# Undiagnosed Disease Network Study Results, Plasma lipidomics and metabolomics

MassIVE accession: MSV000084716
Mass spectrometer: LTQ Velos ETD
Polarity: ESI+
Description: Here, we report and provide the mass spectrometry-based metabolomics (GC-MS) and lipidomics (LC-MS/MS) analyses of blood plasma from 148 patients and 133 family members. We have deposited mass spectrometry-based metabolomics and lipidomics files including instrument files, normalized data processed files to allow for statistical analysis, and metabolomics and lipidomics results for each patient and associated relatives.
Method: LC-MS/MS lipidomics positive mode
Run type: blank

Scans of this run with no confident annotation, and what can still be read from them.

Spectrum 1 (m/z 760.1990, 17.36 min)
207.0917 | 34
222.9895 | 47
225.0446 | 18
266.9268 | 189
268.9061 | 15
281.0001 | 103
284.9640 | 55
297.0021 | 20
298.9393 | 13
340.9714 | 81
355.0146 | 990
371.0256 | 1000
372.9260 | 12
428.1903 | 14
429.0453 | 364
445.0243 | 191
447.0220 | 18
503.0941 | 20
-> Likely siloxane background ion. A better scan would help confirm this. (p = 0.93)

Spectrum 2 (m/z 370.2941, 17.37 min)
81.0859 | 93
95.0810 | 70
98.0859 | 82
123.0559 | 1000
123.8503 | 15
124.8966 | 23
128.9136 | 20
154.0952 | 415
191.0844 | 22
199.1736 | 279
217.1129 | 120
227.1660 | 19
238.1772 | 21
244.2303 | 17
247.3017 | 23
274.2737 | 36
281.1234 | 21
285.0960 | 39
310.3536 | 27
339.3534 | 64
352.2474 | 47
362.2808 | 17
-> Best ion formula, uncertain: C21H40NO4+. A better scan would help confirm this. Some main peaks are unassigned, so the spectrum may be mixed.

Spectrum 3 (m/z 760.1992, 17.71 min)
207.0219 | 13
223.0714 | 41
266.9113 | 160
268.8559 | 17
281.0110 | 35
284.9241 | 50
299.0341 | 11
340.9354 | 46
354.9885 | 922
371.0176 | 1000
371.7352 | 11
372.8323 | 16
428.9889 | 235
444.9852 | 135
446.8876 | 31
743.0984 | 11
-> Likely siloxane background ion. A better scan would help confirm this. (p = 0.93)

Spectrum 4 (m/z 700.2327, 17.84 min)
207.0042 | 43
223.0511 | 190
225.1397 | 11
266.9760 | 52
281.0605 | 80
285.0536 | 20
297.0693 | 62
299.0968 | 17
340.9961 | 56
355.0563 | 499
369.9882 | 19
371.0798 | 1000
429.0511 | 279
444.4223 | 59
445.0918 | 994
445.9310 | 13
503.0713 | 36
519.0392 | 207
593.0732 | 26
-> Likely siloxane background ion. A better scan would help confirm this. (p = 0.93)

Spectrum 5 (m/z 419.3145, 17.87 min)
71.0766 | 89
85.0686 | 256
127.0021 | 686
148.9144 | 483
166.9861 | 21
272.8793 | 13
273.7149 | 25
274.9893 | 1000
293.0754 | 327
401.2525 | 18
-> Best ion formula, uncertain: C26H43O4+. A better scan would help confirm this. Some main peaks are unassigned, so the spectrum may be mixed.

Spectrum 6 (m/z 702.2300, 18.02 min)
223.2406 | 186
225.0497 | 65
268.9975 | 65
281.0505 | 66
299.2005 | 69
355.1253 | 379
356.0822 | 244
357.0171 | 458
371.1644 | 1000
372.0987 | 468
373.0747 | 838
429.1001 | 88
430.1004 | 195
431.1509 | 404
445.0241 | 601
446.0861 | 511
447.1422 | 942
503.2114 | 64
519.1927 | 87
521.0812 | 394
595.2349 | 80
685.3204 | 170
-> Likely siloxane background ion. A better scan would help confirm this. (p = 0.93)

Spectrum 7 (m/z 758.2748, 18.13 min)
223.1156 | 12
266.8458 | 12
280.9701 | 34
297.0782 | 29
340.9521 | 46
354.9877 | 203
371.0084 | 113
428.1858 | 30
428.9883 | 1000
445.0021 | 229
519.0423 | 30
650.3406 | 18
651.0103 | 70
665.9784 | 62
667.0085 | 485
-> Likely siloxane background ion. A better scan would help confirm this. (p = 0.93)

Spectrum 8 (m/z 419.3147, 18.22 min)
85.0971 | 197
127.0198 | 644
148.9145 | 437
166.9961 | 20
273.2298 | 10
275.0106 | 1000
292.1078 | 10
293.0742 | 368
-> Best ion formula, uncertain: C26H43O4+. A better scan would help confirm this. Some main peaks are unassigned, so the spectrum may be mixed.

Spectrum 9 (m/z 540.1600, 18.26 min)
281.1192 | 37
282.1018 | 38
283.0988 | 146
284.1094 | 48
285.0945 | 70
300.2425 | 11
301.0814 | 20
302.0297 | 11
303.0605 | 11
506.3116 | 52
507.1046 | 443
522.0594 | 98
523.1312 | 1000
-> Tentative formulas, best first: C26H26N3O10+, score 0.19.

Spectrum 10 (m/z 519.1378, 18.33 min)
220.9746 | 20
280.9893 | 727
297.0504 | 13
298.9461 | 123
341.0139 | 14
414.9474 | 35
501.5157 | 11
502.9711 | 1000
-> Likely siloxane background ion. A better scan would help confirm this. (p = 0.93)

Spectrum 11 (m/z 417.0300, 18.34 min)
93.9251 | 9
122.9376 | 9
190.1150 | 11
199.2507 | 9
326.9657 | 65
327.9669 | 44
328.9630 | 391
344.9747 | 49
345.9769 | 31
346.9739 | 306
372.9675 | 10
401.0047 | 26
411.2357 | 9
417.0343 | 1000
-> Likely inorganic or metal-containing ion. (p = 0.80)

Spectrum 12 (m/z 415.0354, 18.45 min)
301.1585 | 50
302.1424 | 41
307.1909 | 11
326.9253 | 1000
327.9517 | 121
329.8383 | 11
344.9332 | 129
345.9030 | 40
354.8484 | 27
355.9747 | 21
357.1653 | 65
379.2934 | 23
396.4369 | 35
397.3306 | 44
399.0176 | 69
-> Likely inorganic or metal-containing ion. A better scan would help confirm this. (p = 0.78)

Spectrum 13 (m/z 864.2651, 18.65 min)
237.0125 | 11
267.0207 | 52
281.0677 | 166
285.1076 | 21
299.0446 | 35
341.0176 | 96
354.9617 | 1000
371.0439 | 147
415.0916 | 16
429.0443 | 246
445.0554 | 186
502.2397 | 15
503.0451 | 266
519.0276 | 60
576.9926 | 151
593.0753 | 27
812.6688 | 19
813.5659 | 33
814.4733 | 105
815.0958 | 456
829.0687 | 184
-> Likely siloxane background ion. A better scan would help confirm this. (p = 0.93)

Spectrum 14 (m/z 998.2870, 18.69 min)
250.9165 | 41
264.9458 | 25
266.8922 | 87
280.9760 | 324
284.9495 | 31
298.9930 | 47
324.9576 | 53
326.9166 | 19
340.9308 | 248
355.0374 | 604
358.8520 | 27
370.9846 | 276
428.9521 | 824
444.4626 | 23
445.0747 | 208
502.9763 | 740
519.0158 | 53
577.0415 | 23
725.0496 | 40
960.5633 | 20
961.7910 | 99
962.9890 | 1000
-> Likely siloxane background ion. A better scan would help confirm this. (p = 0.92)

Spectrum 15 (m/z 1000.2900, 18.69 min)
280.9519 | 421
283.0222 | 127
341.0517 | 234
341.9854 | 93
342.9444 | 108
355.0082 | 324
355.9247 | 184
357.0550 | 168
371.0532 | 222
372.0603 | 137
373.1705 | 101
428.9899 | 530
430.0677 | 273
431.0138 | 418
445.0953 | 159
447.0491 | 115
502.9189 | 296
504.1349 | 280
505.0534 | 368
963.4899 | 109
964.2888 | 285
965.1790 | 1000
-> Likely siloxane background ion. A better scan would help confirm this. (p = 0.92)

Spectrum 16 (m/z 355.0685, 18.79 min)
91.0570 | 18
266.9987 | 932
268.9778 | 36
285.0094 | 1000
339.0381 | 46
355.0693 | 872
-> Likely siloxane background ion. (p = 0.95)

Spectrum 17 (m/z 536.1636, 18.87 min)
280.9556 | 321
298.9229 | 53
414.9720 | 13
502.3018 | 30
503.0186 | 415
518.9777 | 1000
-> Likely siloxane background ion. A better scan would help confirm this. (p = 0.93)

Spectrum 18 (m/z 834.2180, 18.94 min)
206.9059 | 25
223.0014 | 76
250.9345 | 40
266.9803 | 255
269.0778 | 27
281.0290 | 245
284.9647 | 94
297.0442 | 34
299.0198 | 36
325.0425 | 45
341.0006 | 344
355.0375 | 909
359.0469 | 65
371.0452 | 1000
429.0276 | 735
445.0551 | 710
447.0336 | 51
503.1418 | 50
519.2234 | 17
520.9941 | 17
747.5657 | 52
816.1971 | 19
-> Likely siloxane background ion. A better scan would help confirm this. (p = 0.93)

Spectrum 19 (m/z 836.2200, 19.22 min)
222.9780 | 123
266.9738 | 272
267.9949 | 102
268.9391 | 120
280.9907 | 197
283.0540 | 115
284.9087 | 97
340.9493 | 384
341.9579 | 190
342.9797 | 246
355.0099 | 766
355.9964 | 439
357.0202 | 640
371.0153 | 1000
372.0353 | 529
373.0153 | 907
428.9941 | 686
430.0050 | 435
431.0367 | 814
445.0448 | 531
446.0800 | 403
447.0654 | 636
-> Likely siloxane background ion. A better scan would help confirm this. (p = 0.93)

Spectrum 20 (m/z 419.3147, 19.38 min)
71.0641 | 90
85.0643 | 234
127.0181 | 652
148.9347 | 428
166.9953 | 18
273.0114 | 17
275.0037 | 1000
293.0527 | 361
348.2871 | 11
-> Best ion formula, uncertain: C26H43O4+. A better scan would help confirm this. Some main peaks are unassigned, so the spectrum may be mixed.

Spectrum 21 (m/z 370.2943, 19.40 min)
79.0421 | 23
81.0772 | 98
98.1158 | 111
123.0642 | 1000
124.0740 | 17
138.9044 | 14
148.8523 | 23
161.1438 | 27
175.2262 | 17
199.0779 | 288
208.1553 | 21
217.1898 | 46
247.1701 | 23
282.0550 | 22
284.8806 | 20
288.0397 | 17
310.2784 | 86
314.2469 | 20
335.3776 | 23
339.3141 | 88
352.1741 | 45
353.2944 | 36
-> Best ion formula, uncertain: C21H40NO4+. A better scan would help confirm this. (p = 0.68).
Fragment ions: 123.0642 C4H11O4+

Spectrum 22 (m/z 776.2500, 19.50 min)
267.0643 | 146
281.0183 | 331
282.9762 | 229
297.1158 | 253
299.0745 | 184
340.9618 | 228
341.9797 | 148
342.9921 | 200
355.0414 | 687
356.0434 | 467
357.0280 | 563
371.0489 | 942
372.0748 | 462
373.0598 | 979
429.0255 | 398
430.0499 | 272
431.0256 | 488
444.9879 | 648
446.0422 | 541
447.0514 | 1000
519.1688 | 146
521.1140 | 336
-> Likely siloxane background ion. A better scan would help confirm this. (p = 0.93)
